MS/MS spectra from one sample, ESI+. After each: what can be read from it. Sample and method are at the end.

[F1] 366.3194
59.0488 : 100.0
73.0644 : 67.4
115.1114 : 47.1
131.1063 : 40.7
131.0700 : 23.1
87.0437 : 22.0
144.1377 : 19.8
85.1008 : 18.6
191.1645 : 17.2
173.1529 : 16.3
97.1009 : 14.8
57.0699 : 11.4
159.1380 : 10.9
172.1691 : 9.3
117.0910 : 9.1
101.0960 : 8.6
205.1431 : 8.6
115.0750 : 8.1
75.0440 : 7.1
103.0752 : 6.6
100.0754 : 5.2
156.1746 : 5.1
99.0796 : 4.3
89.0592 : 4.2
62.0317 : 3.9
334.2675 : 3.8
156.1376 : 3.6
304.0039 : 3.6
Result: Best ion formula, uncertain: C19H44NO5+. Likely class: Organooxygen compounds. RT = 1216 s.
Fragment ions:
57.0699 = C4H9+
59.0488 = C3H7O+
73.0644 = C4H9O+
75.0440 = C3H7O2+
85.1008 = C6H13+
87.0437 = C4H7O2+
97.1009 = C7H13+
99.0796 = C6H11O+
101.0960 = C6H13O+
103.0752 = C5H11O2+
115.0750 = C6H11O2+
115.1114 = C7H15O+
117.0910 = C6H13O2+
131.0700 = C6H11O3+
131.1063 = C7H15O2+
156.1746 = C10H22N+
159.1380 = C9H19O2+
172.1691 = C10H22NO+ (loss of C9H22O4)
173.1529 = C10H21O2+ (loss of C9H23NO3)
191.1645 = C10H23O3+ (loss of C9H21NO2)

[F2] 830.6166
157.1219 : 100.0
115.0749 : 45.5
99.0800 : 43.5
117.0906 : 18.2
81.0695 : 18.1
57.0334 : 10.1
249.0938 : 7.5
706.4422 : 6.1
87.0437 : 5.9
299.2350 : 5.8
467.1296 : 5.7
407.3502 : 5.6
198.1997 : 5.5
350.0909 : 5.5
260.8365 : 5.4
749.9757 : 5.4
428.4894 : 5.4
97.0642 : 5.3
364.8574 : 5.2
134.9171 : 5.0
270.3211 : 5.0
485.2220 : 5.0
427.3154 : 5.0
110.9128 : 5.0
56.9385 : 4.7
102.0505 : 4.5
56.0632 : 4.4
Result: Best ion formula, uncertain: C42H88NO14+. RT = 1213 s.
Ranked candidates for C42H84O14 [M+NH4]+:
0.15 C=CCOCC(C)OCC(C)OCC(C)OCC(C)OCC(C)OCC(C)OCC(C)OCC(C)OCC(C)OCC(C)OCC(C)OCC(C)OCC(C)O (in silico)
0.85 none of these
Fragment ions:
57.0334 = C3H5O+
81.0695 = C6H9+
87.0437 = C4H7O2+
97.0642 = C6H9O+
99.0800 = C6H11O+
115.0749 = C6H11O2+
117.0906 = C6H13O2+
157.1219 = C9H17O2+
299.2350 = C21H31O+
350.0909 = C9H20NO13+
407.3502 = C26H47O3+

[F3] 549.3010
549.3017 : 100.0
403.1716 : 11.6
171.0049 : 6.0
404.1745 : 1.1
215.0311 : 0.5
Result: Likely formula C28H46O9 ([M+Na]+, ion C28H46NaO9+). Likely class: Benzene and substituted derivatives. RT = 1196 s.
Fragment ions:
215.0311 = C10H8NaO4+
403.1716 = C20H28NaO7+ (loss of C8H18O2)
549.3017 = C28H46NaO9+ precursor

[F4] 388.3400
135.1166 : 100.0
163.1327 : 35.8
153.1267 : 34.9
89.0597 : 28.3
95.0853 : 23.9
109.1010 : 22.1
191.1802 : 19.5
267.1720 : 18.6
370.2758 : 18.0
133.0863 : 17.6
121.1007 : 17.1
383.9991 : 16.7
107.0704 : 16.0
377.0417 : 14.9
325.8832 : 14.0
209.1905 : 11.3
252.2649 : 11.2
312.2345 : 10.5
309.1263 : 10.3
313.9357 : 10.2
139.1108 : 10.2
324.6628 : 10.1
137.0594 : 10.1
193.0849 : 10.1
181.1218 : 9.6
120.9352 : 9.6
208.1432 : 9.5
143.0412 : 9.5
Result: Likely formula C22H42O4 ([M+NH4]+, ion C22H46NO4+). RT = 1209 s.
Ranked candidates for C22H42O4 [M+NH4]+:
0.18 2-hydroxy myristic acid-C8:0, CCCCCCCCCCCC(CC(=O)O)OC(=O)CCCCCCC
0.07 3-decanoyloxydodecanoic acid, CCCCCCCCCC(=O)OC(CCCCCCCCC)CC(=O)O
0.06 3-dodecanoyloxydecanoic acid, CCCCCCCCCCCC(=O)OC(CCCCCCC)CC(=O)O
0.05 8-octanoyloxytetradecanoic acid, CCCCCCCC(=O)OC(CCCCCC)CCCCCCC(=O)O
0.04 9-butanoyloxyoctadecanoic acid, CCCCCCCCCC(CCCCCCCC(=O)O)OC(=O)CCC
0.60 none of these
Fragment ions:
95.0853 = C7H11+
107.0704 = C4H11O3+
109.1010 = C8H13+
121.1007 = C9H13+
135.1166 = C10H15+
137.0594 = C8H9O2+
139.1108 = C9H15O+
153.1267 = C10H17O+
163.1327 = C8H19O3+
181.1218 = C11H17O2+

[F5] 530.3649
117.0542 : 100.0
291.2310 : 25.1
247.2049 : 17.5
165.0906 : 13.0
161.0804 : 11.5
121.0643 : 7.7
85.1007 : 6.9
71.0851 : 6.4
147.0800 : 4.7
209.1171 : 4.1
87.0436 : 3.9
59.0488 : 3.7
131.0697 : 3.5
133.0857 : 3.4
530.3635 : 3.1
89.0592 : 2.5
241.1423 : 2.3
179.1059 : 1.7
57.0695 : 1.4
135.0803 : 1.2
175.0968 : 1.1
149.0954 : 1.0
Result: [M+NH4]+ of C28H48O8; a weak lead is CCCCCCCCCc1ccc(OCCOCCOCCOCCOCCOCC(=O)OC)cc1 or something close to it. RT = 1201 s.
Ranked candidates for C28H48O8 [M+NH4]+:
0.27 CCCCCCCCCc1ccc(OCCOCCOCCOCCOCCOCC(=O)OC)cc1
0.09 CCCCCCC(C)(C)c1ccc(OCCOCCOCCOCCOCCOCC(=O)OC)cc1 (in silico)
0.64 none of these
Fragment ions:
71.0851 = C5H11+
85.1007 = C6H13+
117.0542 = C5H9O3+
121.0643 = C8H9O+
147.0800 = C10H11O+
161.0804 = C7H13O4+
165.0906 = C10H13O2+
209.1171 = C12H17O3+
247.2049 = C17H27O+
291.2310 = C19H31O2+
530.3635 = C28H52NO8+ precursor

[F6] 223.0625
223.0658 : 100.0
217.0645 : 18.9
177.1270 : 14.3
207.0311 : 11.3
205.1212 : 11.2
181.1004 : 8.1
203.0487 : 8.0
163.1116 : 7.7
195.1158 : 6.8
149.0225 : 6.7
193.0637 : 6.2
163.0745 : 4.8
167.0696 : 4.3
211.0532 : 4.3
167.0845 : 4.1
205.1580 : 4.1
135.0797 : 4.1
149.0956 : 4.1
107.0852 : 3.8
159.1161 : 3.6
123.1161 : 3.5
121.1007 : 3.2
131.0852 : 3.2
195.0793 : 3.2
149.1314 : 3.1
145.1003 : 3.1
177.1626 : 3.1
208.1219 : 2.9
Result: Small ions: 131.0852 C10H11+, 107.0852 C8H11+. No confident formula. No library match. RT = 1207 s

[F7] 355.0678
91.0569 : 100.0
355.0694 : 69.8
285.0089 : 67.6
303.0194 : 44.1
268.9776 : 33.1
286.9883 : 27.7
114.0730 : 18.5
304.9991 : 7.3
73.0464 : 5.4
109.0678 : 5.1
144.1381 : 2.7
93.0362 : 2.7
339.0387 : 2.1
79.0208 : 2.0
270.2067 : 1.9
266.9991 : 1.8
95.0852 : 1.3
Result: Likely siloxane background ion. A better scan would help confirm this. RT = 1205 s

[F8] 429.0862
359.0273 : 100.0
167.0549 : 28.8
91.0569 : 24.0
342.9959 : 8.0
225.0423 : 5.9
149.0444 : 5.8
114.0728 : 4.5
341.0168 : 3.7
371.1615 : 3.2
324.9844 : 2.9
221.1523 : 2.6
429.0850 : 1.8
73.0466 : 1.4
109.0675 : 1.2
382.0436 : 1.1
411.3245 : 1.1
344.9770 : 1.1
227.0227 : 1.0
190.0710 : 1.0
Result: Likely siloxane background ion. RT = 1206 s

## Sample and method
Source given for the study: environmental samples
Mass spectrometer: LTQ Orbitrap Elite
This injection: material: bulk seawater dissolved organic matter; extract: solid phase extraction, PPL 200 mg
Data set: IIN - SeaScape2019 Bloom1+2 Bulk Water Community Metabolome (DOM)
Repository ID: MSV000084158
